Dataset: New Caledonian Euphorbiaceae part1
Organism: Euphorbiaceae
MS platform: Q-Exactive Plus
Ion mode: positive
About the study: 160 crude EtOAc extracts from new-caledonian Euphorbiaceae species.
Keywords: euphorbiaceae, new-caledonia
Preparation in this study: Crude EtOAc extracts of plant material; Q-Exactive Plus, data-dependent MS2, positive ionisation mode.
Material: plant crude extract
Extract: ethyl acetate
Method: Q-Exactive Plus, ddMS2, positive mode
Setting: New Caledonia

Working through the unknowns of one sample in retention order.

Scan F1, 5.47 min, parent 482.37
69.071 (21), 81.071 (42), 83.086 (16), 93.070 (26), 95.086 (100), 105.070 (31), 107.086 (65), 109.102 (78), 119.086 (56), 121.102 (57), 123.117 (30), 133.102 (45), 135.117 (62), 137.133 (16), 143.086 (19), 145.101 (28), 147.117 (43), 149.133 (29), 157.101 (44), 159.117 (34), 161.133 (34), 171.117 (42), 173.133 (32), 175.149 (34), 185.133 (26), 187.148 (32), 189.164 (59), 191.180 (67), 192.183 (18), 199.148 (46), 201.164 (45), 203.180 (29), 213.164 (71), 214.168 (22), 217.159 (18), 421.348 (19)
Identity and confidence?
Ion formula probably C32H49O3+. The selected precursor is its M+1 isotope peak. Confidence 0.80.

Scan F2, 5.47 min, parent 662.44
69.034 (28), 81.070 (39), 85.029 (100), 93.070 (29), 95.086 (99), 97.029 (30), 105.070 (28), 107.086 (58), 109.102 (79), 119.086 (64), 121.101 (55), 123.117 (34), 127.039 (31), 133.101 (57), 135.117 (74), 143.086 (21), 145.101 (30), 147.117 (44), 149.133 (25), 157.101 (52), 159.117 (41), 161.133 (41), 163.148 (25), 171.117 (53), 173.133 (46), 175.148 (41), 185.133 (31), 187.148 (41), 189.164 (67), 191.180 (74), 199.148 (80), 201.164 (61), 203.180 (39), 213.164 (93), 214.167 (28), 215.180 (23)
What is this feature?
Small ions: 173.133 C13H17+, 171.117 C13H15+, 163.148 C12H19+, 161.133 C12H17+, 159.117 C12H15+, 157.101 C12H13+, 149.133 C11H17+, 145.101 C11H13+, 143.086 C11H11+, 127.039 C6H7O3+, 119.086 C9H11+, 109.102 C8H13+, 107.086 C8H11+, 105.070 C8H9+, 97.029 C5H5O2+, 95.086 C7H11+, 93.070 C7H9+, 85.029 C4H5O2+, 81.070 C6H9+. Formula: undetermined. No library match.

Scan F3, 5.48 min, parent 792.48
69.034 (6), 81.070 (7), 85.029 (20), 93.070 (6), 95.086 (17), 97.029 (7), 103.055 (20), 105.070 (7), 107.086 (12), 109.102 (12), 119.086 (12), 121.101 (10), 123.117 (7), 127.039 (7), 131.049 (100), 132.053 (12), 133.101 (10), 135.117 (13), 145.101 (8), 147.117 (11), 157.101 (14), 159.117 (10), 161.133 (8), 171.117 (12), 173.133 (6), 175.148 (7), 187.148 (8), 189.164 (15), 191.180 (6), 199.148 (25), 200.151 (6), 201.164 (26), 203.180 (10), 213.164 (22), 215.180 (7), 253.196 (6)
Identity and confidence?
Small ions: 173.133 C13H17+, 171.117 C13H15+, 161.133 C12H17+, 159.117 C12H15+, 157.101 C12H13+, 145.101 C11H13+, 127.039 C6H7O3+, 119.086 C9H11+, 109.102 C8H13+, 107.086 C8H11+, 105.070 C8H9+, 103.055 C8H7+, 97.029 C5H5O2+, 95.086 C7H11+, 93.070 C7H9+, 85.029 C4H5O2+, 81.070 C6H9+, 69.034 C4H5O+. Formula: undetermined. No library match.
